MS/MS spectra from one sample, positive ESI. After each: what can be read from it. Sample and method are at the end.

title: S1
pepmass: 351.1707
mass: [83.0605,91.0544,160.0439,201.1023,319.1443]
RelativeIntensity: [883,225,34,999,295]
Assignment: Tentative composition C21H23N2O3+. Another ion of the same compound would help confirm this. tR 7.0 min.
Assigned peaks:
  m/z 83.0605 C4H7N2+
  m/z 91.0544 C7H7+
  m/z 201.1023 C12H13N2O+ (C9H10O2 lost)
  m/z 319.1443 C20H19N2O2+ (CH4O lost)

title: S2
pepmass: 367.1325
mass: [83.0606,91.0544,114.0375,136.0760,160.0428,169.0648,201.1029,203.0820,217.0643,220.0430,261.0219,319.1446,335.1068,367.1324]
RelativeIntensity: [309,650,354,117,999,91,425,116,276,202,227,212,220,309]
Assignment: Tentatively COC(=O)C(NC(=O)Cc1ccccc1)C1NC(C(=O)O)C(C)(C)S1 (C17H22N2O5S, [M+H]+). tR 6.8 min.
Candidates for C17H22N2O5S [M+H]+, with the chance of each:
  COC(=O)C(NC(=O)Cc1ccccc1)C1NC(C(=O)O)C(C)(C)S1, p=0.62
  other, p=0.38
Assigned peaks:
  m/z 83.0606 C4H7N2+
  m/z 91.0544 C7H7+
  m/z 114.0375 C5H8NS+
  m/z 136.0760 C8H10NO+
  m/z 160.0428 C6H10NO2S+
  m/z 201.1029 C12H13N2O+ (C5H10O4S lost)
  m/z 203.0820 C11H11N2O2+ (C6H12O3S lost)
  m/z 220.0430 C11H10NO2S+ (C6H13NO3 lost)
  m/z 335.1068 C16H19N2O4S+ (CH4O lost)
  m/z 367.1324 C17H23N2O5S+ precursor

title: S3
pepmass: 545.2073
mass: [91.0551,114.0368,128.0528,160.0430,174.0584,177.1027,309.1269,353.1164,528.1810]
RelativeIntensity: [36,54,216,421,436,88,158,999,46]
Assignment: Tentative composition C26H33N4O7S+. Another ion of the same compound would help confirm this. tR 7.0 min.
Assigned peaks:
  m/z 114.0368 C5H8NS+
  m/z 128.0528 C6H10NS+
  m/z 160.0430 C6H10NO2S+
  m/z 174.0584 C7H12NO2S+
  m/z 177.1027 C10H13N2O+
  m/z 528.1810 C26H30N3O7S+ (NH3 lost)

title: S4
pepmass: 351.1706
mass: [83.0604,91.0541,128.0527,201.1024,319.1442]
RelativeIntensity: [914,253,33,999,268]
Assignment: Tentative composition C21H23N2O3+. Another ion of the same compound would help confirm this. tR 7.0 min.
Assigned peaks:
  m/z 83.0604 C4H7N2+
  m/z 91.0541 C7H7+
  m/z 201.1024 C12H13N2O+ (C9H10O2 lost)
  m/z 319.1442 C20H19N2O2+ (CH4O lost)

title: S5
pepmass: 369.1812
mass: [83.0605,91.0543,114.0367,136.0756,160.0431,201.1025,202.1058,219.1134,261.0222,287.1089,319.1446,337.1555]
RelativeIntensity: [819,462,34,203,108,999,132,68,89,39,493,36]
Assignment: C21H25N2O4+; most likely C21H24N2O4 as [M+H]+. No structure assigned. tR 6.9 min.
Assigned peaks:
  m/z 83.0605 C4H7N2+
  m/z 91.0543 C7H7+
  m/z 136.0756 C8H10NO+
  m/z 201.1025 C12H13N2O+ (C9H12O3 lost)
  m/z 219.1134 C12H15N2O2+ (C9H10O2 lost)
  m/z 319.1446 C20H19N2O2+ (CH6O2 lost)

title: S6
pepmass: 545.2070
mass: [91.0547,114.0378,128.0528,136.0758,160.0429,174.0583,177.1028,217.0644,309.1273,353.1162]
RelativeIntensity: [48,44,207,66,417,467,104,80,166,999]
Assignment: Tentative composition C26H33N4O7S+. Another ion of the same compound would help confirm this. tR 7.0 min.
Assigned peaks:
  m/z 91.0547 C7H7+
  m/z 114.0378 C5H8NS+
  m/z 128.0528 C6H10NS+
  m/z 136.0758 C8H10NO+
  m/z 160.0429 C6H10NO2S+
  m/z 174.0583 C7H12NO2S+
  m/z 177.1028 C10H13N2O+

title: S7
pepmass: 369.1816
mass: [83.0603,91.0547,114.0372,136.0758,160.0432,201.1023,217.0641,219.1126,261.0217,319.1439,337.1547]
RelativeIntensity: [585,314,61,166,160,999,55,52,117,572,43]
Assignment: C21H25N2O4+; most likely C21H24N2O4 as [M+H]+. No structure assigned. tR 6.9 min.
Assigned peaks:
  m/z 83.0603 C4H7N2+
  m/z 91.0547 C7H7+
  m/z 136.0758 C8H10NO+
  m/z 201.1023 C12H13N2O+ (C9H12O3 lost)
  m/z 219.1126 C12H15N2O2+ (C9H10O2 lost)
  m/z 319.1439 C20H19N2O2+ (CH6O2 lost)
  m/z 337.1547 C20H21N2O3+ (CH4O lost)

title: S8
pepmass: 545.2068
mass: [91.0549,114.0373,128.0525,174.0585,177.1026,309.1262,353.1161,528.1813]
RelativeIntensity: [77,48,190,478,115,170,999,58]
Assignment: Tentative composition C26H33N4O7S+. Another ion of the same compound would help confirm this. tR 7.0 min.
Assigned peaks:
  m/z 91.0549 C7H7+
  m/z 114.0373 C5H8NS+
  m/z 128.0525 C6H10NS+
  m/z 174.0585 C7H12NO2S+
  m/z 177.1026 C10H13N2O+
  m/z 528.1813 C26H30N3O7S+ (NH3 lost)

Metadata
Source: Mus musculus
Acquired on: impact II
Preparation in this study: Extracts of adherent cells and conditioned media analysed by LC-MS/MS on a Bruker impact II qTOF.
Strain: RAW264.7
Treatment: exposed to B. thailandensis
Material: conditioned medium
Time: 24 h post exposure
Dose: MOI 200
Dataset: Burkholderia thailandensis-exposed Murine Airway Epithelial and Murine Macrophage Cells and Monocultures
